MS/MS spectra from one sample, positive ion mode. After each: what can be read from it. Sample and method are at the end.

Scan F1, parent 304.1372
- 269.101|1000 (C13H17O6+ loss of H2O + NH3)
- 251.090|542 (C13H15O5+ loss of 2 H2O + NH3)
- 269.065|443
- 223.095|394 (C12H15O4+ loss of CH7NO3)
- 287.110|375 (C13H19O7+ loss of NH3)
- 287.074|318
- 209.080|313 (C11H13O4+ loss of C2H9NO3)
- 241.070|266 (C11H13O6+ loss of C2H9NO)
- 223.060|256 (C11H11O5+ loss of C2H11NO2)
- 205.086|244 (C12H13O3+ loss of CH9NO4)
- 163.075|233 (C10H11O2+ loss of C3H11NO5)
- 209.044|230 (C10H9O5+ loss of C3H13NO2)
- 241.107|229 (C12H17O5+ loss of CH5NO2)
- 191.069|220 (C11H11O3+ loss of C2H11NO4)
- 181.085|198 (C10H13O3+ loss of C3H9NO4)
- 233.080|185 (C13H13O4+ loss of H9NO3)
- 251.127|183
- 255.086|183 (C12H15O6+ loss of CH7NO)
- 195.064|181 (C10H11O4+ loss of C3H11NO3)
- 99.044|178 (C5H7O2+)
- 181.049|176
- 227.055|169 (C10H11O6+ loss of C3H11NO)
- 141.054|167 (C7H9O3+ loss of C6H13NO4)
- 135.080|163 (C9H11O+ loss of C4H11NO6)
- 137.059|155 (C8H9O2+ loss of C5H13NO5)
- 151.075|152 (C9H11O2+ loss of C4H11NO5)
- 255.050|150
- 149.059|150 (C9H9O2+ loss of C4H13NO5)
What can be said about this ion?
Ion C13H22NO7+, likely [M+NH4]+ of C13H18O7; structure open. Confidence 0.84. Retention 2.6 min.

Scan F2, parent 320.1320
- 285.095|1000 (C13H17O7+ loss of H2O + NH3)
- 267.085|710 (C13H15O6+ loss of 2 H2O + NH3)
- 239.091|431 (C12H15O5+ loss of CH7NO3)
- 285.059|426
- 207.064|336 (C11H11O4+ loss of C2H11NO4)
- 225.075|328 (C11H13O5+ loss of C2H9NO3)
- 249.074|305 (C13H13O5+ loss of H9NO3)
- 221.080|300 (C12H13O4+ loss of CH9NO4)
- 267.122|297
- 197.080|292 (C10H13O4+ loss of C3H9NO4)
- 179.069|275 (C10H11O3+ loss of C3H11NO5)
- 257.065|272 (C11H13O7+ loss of C2H9NO)
- 193.085|265 (C11H13O3+ loss of C2H9NO5)
- 153.054|265 (C8H9O3+ loss of C5H13NO5)
- 239.055|257 (C11H11O6+ loss of C2H11NO2)
- 211.060|252 (C10H11O5+ loss of C3H11NO3)
- 303.068|248
- 253.070|246 (C12H13O6+ loss of CH9NO2)
- 125.059|236 (C7H9O2+ loss of C6H13NO6)
- 303.105|231
- 167.069|228 (C9H11O3+ loss of C4H11NO5)
- 193.049|228 (C10H9O4+ loss of C3H13NO4)
- 197.043|211
- 225.038|209 (C10H9O6+ loss of C3H13NO2)
- 165.054|206 (C9H9O3+ loss of C4H13NO5)
- 95.049|204 (C6H7O+)
- 302.104|203
- 257.101|190 (C12H17O6+ loss of CH5NO2)
What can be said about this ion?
Ion formula probably C13H22NO8+. This scan alone may not settle the call. Confidence 0.68. Retention 2.4 min.

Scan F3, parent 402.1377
- 367.101|1000 (C17H19O9+ loss of H2O + NH3)
- 349.090|716 (C17H17O8+ loss of 2 H2O + NH3)
- 321.095|601 (C16H17O7+ loss of CH7NO3)
- 339.107|447 (C16H19O8+ loss of CH5NO2)
- 367.063|386
- 385.073|371
- 349.053|362
- 335.076|337 (C16H15O8+ loss of CH9NO2)
- 321.059|332 (C15H13O8+ loss of C2H11NO2)
- 307.080|322 (C15H15O7+ loss of C2H9NO3)
- 289.070|318 (C15H13O6+ loss of C2H11NO4)
- 303.084|316 (C16H15O6+ loss of CH9NO4)
- 349.128|283
- 261.075|270 (C14H13O5+ loss of C3H11NO5)
- 275.091|260 (C15H15O5+ loss of C2H9NO5)
- 385.113|257
- 303.121|239
- 335.037|229
- 307.044|218 (C14H11O8+ loss of C3H13NO2)
- 279.083|212
- 367.139|189
- 331.079|185 (C17H15O7+ loss of H9NO3)
- 289.035|164
- 303.051|162
- 247.058|150
- 279.047|139
- 175.074|137 (C11H11O2+)
- 293.099|136
Identity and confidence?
Ion C17H24NO10+, likely [M+NH4]+ of C17H20O10; structure open. This scan alone may not settle the call. Confidence 0.90. Retention 2.5 min.

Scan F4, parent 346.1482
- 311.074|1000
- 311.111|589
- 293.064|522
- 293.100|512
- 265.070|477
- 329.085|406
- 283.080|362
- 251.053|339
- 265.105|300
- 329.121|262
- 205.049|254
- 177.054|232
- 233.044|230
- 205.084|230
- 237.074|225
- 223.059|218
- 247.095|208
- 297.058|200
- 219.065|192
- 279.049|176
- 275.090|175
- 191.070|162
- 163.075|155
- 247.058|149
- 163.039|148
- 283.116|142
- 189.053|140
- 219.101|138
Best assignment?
Reads as metal adduct ion. Confidence 0.69. Retention 2.2 min.

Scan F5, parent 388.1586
- 353.085|1000
- 353.122|672 (C17H21O8+ loss of H2O + NH3)
- 130.158|665
- 335.111|511 (C17H19O7+ loss of 2 H2O + NH3)
- 307.079|510 (C15H15O7+ loss of C2H11NO2)
- 307.116|417 (C16H19O6+ loss of CH7NO3)
- 335.074|360
- 293.064|345 (C14H13O7+ loss of C3H13NO2)
- 371.093|332
- 325.090|326 (C15H17O8+ loss of C2H9NO)
- 321.059|300
- 247.095|288 (C14H15O4+ loss of C3H11NO5)
- 261.075|287 (C14H13O5+ loss of C3H13NO4)
- 247.060|280
- 289.105|277 (C16H17O5+ loss of CH9NO4)
- 275.053|234
- 249.075|229
- 371.133|215 (C17H23O9+ loss of NH3)
- 339.070|207
- 279.085|200 (C14H15O6+ loss of C3H11NO3)
- 175.075|198 (C11H11O2+)
- 275.088|195
- 317.101|179 (C17H17O6+ loss of H9NO3)
- 233.079|173
- 161.059|172 (C10H9O2+)
- 177.053|167 (C10H9O3+)
- 325.127|167 (C16H21O7+ loss of CH5NO2)
- 187.075|166 (C12H11O2+)
Which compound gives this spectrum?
Ion formula probably C17H26NO9+. Confidence 0.75. Retention 2.7 min.

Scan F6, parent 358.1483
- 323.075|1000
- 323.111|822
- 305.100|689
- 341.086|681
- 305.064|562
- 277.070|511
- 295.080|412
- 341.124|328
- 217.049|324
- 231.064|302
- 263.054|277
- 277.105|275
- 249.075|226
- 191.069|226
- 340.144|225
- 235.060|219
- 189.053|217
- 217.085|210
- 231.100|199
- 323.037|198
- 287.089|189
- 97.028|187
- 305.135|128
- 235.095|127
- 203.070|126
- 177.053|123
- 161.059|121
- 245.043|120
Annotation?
Reads as metal adduct ion. Confidence 0.62. Retention 2.2 min.

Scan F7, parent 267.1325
- 267.133|1000 (C13H19N2O4+ precursor)
- 249.123|427 (C13H17N2O3+ loss of H2O)
- 231.113|208 (C13H15N2O2+ loss of 2 H2O)
- 221.129|110
- 161.059|63 (C10H9O2+ loss of C3H10N2O2)
- 249.077|61
- 179.083|61
- 203.068|57
- 235.107|52 (C12H15N2O3+ loss of CH4O)
- 207.064|52 (C11H11O4+ loss of C2H8N2)
- 221.077|51
- 205.134|46 (C12H17N2O+ loss of CH2O3)
- 222.111|45 (C12H16NO3+ loss of CH3NO)
- 175.074|45 (C11H11O2+ loss of C2H8N2O2)
- 189.052|41
- 147.080|40 (C10H11O+ loss of C3H8N2O3)
- 179.069|39 (C10H11O3+ loss of C3H8N2O)
- 161.095|39 (C11H13O+ loss of C2H6N2O3)
- 203.120|37
- 133.064|35 (C9H9O+ loss of C4H10N2O3)
- 105.069|35 (C8H9+ loss of C5H10N2O4)
- 221.043|35
- 250.106|34 (C13H16NO4+ loss of NH3)
- 235.071|32
- 163.075|31 (C10H11O2+ loss of C3H8N2O2)
- 231.065|29
- 207.079|29
- 249.037|28
What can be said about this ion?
Ion C13H19N2O4+, likely [M+H]+ of C13H18N2O4; structure open. Confidence 0.78. Retention 2.5 min.
Chance of each structure for C13H18N2O4 [M+H]+: COc1cc(OC)nc(C2CCCCC2C(=O)O)n1 0.13; not listed 0.87

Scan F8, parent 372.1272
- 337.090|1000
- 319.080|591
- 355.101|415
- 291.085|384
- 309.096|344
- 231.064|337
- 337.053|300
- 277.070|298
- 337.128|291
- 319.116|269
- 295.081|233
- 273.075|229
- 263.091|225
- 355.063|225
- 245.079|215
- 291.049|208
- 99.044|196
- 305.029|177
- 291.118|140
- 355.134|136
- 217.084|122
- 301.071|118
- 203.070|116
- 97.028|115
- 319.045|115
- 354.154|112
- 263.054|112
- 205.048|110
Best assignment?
Mass differences fit NH3 to 355.101, H2O + NH3 to 337.090. Ranked ion formulas (unconfirmed): C16H22NO9+ 0.67. Assuming C16H22NO9+: main product ions: 355.101 C16H19O9+, 337.090 C16H17O8+, 319.080 C16H15O7+, 309.096 C15H17O7+, 291.085 C15H15O6+, 291.049 C14H11O7+, 277.070 C14H13O6+, 273.075 C15H13O5+, 263.091 C14H15O5+, 263.054 C13H11O6+, 231.064 C13H11O4+, 217.084 C13H13O3+, 205.048 C11H9O4+, 203.070 C12H11O3+, 99.044 C5H7O2+, 97.028 C5H5O2+. Retention 2.2 min.

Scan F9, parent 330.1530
- 295.080|1000
- 313.090|689
- 295.116|628 (C15H19O6+ loss of H2O + NH3)
- 277.070|474
- 267.085|406 (C13H15O6+ loss of C2H9NO)
- 277.105|392 (C15H17O5+ loss of 2 H2O + NH3)
- 249.075|384 (C13H13O5+ loss of C2H11NO2)
- 313.127|318 (C15H21O7+ loss of NH3)
- 207.065|234
- 235.058|222 (C12H11O5+ loss of C3H13NO2)
- 231.100|221 (C14H15O3+ loss of CH9NO4)
- 203.070|208 (C12H11O3+ loss of C3H13NO4)
- 253.069|206 (C12H13O6+ loss of C3H11NO)
- 221.080|194 (C12H13O4+ loss of C3H11NO3)
- 249.111|181 (C14H17O4+ loss of CH7NO3)
- 175.075|171 (C11H11O2+ loss of C4H13NO5)
- 189.090|171 (C12H13O2+ loss of C3H11NO5)
- 231.064|165 (C13H11O4+ loss of C2H13NO3)
- 259.095|161 (C15H15O4+ loss of H9NO3)
- 217.049|159 (C12H9O4+ loss of C3H15NO3)
- 267.122|157 (C14H19O5+ loss of CH5NO2)
- 161.059|156 (C10H9O2+ loss of C5H15NO5)
- 189.054|154
- 205.085|152 (C12H13O3+ loss of C3H11NO4)
- 263.053|143
- 165.054|141 (C9H9O3+ loss of C6H15NO4)
- 193.049|139
- 191.069|137
Best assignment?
Ion C15H24NO7+, likely [M+NH4]+ of C15H20O7; structure open. Confidence 0.96. Retention 2.3 min.

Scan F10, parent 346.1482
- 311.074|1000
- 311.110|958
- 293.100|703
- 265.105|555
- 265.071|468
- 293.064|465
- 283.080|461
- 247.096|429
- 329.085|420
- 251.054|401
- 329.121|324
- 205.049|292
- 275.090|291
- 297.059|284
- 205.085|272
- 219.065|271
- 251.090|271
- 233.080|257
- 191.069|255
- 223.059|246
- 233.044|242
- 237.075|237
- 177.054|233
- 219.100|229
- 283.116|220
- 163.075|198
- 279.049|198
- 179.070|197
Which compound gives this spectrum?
Reads as metal adduct ion. Confidence 0.69. Retention 2.6 min.

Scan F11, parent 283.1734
- 89.059|1000 (C4H9O2+ loss of C8H18O5)
- 133.085|456 (C6H13O3+ loss of C6H14O4)
- 219.064|125
- 265.069|124
- 177.054|124
- 205.048|107
- 149.059|103 (C9H9O2+ loss of C3H18O5)
- 191.068|93
- 219.099|90
- 163.075|88
- 177.112|84 (C8H17O4+ loss of C4H10O3)
- 237.074|83
- 265.106|82
- 177.090|82
- 251.102|77
- 223.057|77
- 205.083|65
- 247.058|62
- 251.056|59
- 161.059|56
- 163.038|54
- 135.044|54 (C8H7O2+ loss of C4H20O5)
- 247.096|52
- 159.080|52
- 147.080|52 (C10H11O+ loss of C2H16O6)
- 175.075|49
- 266.103|49
- 95.049|48 (C6H7O+ loss of C6H20O6)
What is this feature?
[M+H]+ of C12H26O7; best candidate, uncertain: Hexaethylene glycol, OCCOCCOCCOCCOCCOCCO. Likely class: Organooxygen compounds. Confidence 0.62. Retention 2.6 min.
Chance of each structure for C12H26O7 [M+H]+: Hexaethylene glycol, OCCOCCOCCOCCOCCOCCO 0.62; not listed 0.38

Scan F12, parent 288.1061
- 253.106|1000
- 271.080|834 (C12H15O7+ loss of NH3)
- 253.069|807 (C12H13O6+ loss of H2O + NH3)
- 235.095|590
- 225.075|571 (C11H13O5+ loss of CH5NO2)
- 271.116|534
- 207.100|530
- 207.064|472 (C11H11O4+ loss of CH7NO3)
- 193.049|416 (C10H9O4+ loss of C2H9NO3)
- 165.090|342 (C10H13O2+ loss of C2H5NO5)
- 165.054|335 (C9H9O3+ loss of C3H9NO4)
- 235.060|303 (C12H11O5+ loss of 2 H2O + NH3)
- 193.085|282 (C11H13O3+ loss of CH5NO4)
- 211.059|265 (C10H11O5+ loss of C2H7NO2)
- 189.090|262
- 179.069|257 (C10H11O3+ loss of C2H7NO4)
- 225.111|230
- 256.081|225 (C11H14NO6+ loss of CH4O)
- 270.074|218
- 239.054|205 (C11H11O6+ loss of CH7NO)
- 167.069|205 (C9H11O3+ loss of C3H7NO4)
- 151.075|199 (C9H11O2+ loss of C3H7NO5)
- 179.106|197 (C11H15O2+ loss of CH3NO5)
- 217.086|195
- 147.080|193 (C10H11O+ loss of C2H7NO6)
- 137.059|187 (C8H9O2+ loss of C4H9NO5)
- 99.044|179 (C5H7O2+ loss of C7H11NO5)
- 163.075|165 (C10H11O2+ loss of C2H7NO5)
What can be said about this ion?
Ion formula C12H18NO7+; adduct and structure open. Confidence 0.91. Retention 2.5 min.

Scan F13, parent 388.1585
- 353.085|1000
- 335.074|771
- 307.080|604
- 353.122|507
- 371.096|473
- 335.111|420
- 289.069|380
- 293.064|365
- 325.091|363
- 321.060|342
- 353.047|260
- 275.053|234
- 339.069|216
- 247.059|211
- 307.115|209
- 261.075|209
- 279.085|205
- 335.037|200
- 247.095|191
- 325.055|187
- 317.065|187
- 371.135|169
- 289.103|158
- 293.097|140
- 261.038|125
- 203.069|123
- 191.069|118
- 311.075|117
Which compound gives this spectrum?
Ion formula probably C17H26NO9+. Retention 2.3 min.

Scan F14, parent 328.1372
- 283.173|1000
- 293.101|924 (C15H17O6+ loss of H2O + NH3)
- 89.059|856 (C4H9O2+)
- 311.112|824 (C15H19O7+ loss of NH3)
- 103.039|721 (C4H7O3+)
- 133.085|653 (C6H13O3+ loss of C9H9NO4)
- 293.064|574
- 311.074|521
- 275.090|500 (C15H15O5+ loss of 2 H2O + NH3)
- 247.095|444 (C14H15O4+ loss of CH7NO3)
- 265.069|326 (C13H13O6+ loss of C2H9NO)
- 265.106|311 (C14H17O5+ loss of CH5NO2)
- 233.080|306 (C13H13O4+ loss of C2H9NO3)
- 177.111|272 (C8H17O4+ loss of C7H5NO3)
- 310.128|259 (C15H20NO6+ loss of H2O)
- 275.054|252
- 187.074|246 (C12H11O2+ loss of C3H11NO5)
- 247.059|232 (C13H11O5+ loss of C2H11NO2)
- 229.085|224 (C14H13O3+ loss of CH9NO4)
- 205.085|221 (C12H13O3+ loss of C3H9NO4)
- 201.091|209 (C13H13O2+ loss of C2H9NO5)
- 293.028|206
- 310.091|204
- 219.101|202 (C13H15O3+ loss of C2H7NO4)
- 310.166|201
- 251.054|195 (C12H11O6+ loss of C3H11NO)
- 233.044|180 (C12H9O5+ loss of C3H13NO2)
- 175.075|177 (C11H11O2+ loss of C4H11NO5)
Annotation?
Ion formula C15H22NO7+; adduct and structure open. Confidence 0.99. Retention 2.5 min.

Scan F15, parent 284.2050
- 239.148|1000 (C10H23O6+ loss of C2H7N)
- 89.059|708 (C4H9O2+ loss of C8H21NO4)
- 133.085|573 (C6H13O3+ loss of C6H17NO3)
- 266.101|186
- 103.039|180 (C4H7O3+ loss of C8H23NO3)
- 267.084|154
- 249.074|137
- 221.080|108
- 252.084|105
- 221.101|90
- 224.089|90
- 206.079|87
- 203.070|83
- 177.111|82
- 266.140|81
- 266.068|75
- 238.107|74
- 234.076|71
- 220.097|70
- 103.075|68 (C5H11O2+ loss of C7H19NO4)
- 248.092|62
- 87.044|61 (C4H7O2+ loss of C8H23NO4)
- 210.076|60
- 177.090|56
- 178.086|54
- 224.056|53
- 207.064|53
- 266.175|52
Best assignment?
Ion C12H30NO6+, likely [M+NH4]+ of C12H26O6; structure open. Likely class: Organooxygen compounds. Confidence 0.88. Retention 2.3 min.
Chance of each structure for C12H26O6 [M+NH4]+: 3,6,9,12,15-Pentaoxaheptadecan-1-ol, CCOCCOCCOCCOCCOCCO 0.41; not listed 0.59

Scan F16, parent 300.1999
- 89.059|1000 (C4H9O2+)
- 133.085|609 (C6H13O3+ loss of C6H17NO4)
- 283.174|424 (C12H27O7+ loss of NH3)
- 177.111|165
- 265.070|104
- 283.080|96
- 265.106|92
- 283.117|65
- 219.064|51
- 268.079|48
- 237.074|45
- 195.123|43 (C8H19O5+ loss of C4H11NO2)
- 205.049|42
- 239.147|42
- 191.069|38
- 247.095|37
- 159.081|35
- 240.084|34
- 247.059|33
- 222.076|32
- 219.101|32
- 282.097|31
- 250.070|29
- 223.059|28
- 205.085|28
- 282.135|28
- 236.092|27
- 282.071|26
What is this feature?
Ion formula probably C12H30NO7+. Another ion of the same compound would help confirm this. Confidence 0.68. Retention 2.4 min.

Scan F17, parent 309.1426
- 309.143|1000 (C15H21N2O5+ precursor)
- 291.132|348 (C15H19N2O4+ loss of H2O)
- 291.094|117
- 277.080|111
- 277.117|83 (C14H17N2O4+ loss of CH4O)
- 273.120|74
- 263.138|54 (C14H19N2O3+ loss of CH2O2)
- 245.127|51 (C14H17N2O2+ loss of CH2O2 + H2O)
- 259.106|51 (C14H15N2O3+ loss of CH6O2)
- 203.070|50 (C12H11O3+ loss of C3H10N2O2)
- 208.096|48 (C11H14NO3+ loss of C4H7NO2)
- 263.091|48 (C14H15O5+ loss of CH6N2)
- 231.111|45 (C13H15N2O2+ loss of C2H6O3)
- 291.049|45
- 247.144|42 (C14H19N2O2+ loss of CH2O3)
- 273.039|41
- 217.085|34 (C13H13O3+ loss of C2H8N2O2)
- 123.079|34
- 245.079|32 (C14H13O4+ loss of CH8N2O)
- 263.055|31
- 231.027|30
- 245.043|29
- 175.074|29 (C11H11O2+ loss of C4H10N2O3)
- 177.054|29 (C10H9O3+ loss of C5H12N2O2)
- 249.090|21
- 249.038|19
- 163.075|19 (C10H11O2+ loss of C5H10N2O3)
- 175.038|18 (C10H7O3+ loss of C5H14N2O2)
What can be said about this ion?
Ion formula probably C15H21N2O5+. This scan alone may not settle the call. Confidence 0.77. Retention 2.5 min.

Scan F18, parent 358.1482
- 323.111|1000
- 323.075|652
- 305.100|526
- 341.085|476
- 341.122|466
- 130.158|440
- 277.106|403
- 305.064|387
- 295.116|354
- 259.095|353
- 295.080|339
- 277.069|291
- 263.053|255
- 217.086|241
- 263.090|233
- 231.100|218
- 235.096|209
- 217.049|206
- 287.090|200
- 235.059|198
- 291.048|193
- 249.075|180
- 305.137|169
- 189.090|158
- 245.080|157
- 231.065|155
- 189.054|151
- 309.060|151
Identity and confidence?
Reads as metal adduct ion. Confidence 0.62. Retention 2.7 min.

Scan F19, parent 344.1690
- 309.095|1000
- 327.106|646
- 291.085|557
- 263.090|468 (C14H15O5+ loss of C2H11NO2)
- 281.102|381 (C14H17O6+ loss of C2H9NO)
- 309.131|323 (C16H21O6+ loss of H2O + NH3)
- 217.085|284 (C13H13O3+ loss of C3H13NO4)
- 291.121|249 (C16H19O5+ loss of 2 H2O + NH3)
- 309.059|243
- 249.074|241 (C13H13O5+ loss of C3H13NO2)
- 245.079|238 (C14H13O4+ loss of C2H13NO3)
- 203.069|234
- 327.069|204
- 221.080|202
- 235.096|200 (C13H15O4+ loss of C3H11NO3)
- 295.080|162
- 193.085|156 (C11H13O3+ loss of C5H13NO4)
- 327.142|155 (C16H23O7+ loss of NH3)
- 221.044|155
- 231.064|151 (C13H11O4+ loss of C3H15NO3)
- 177.090|149 (C11H13O2+ loss of C5H13NO5)
- 245.116|146 (C15H17O3+ loss of CH9NO4)
- 273.075|143
- 263.126|142 (C15H19O4+ loss of CH7NO3)
- 267.085|141 (C13H15O6+ loss of C3H11NO)
- 203.107|138 (C13H15O2+ loss of C3H11NO5)
- 295.043|138
- 219.101|137 (C13H15O3+ loss of C3H11NO4)
Best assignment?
Ion C16H26NO7+, likely [M+NH4]+ of C16H22O7; structure open. Confidence 0.94. Retention 2.7 min.

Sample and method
Source given for the study: environmental samples
Mass spectrometer: Q Exactive
Study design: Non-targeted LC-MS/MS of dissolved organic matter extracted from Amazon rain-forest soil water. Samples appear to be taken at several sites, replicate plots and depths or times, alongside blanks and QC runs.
This injection: extract: solid phase extraction (PPL), methanol; material: soil dissolved organic matter; method: C18 reverse phase, positive mode, Q Exactive
Study: Soil DOM
MassIVE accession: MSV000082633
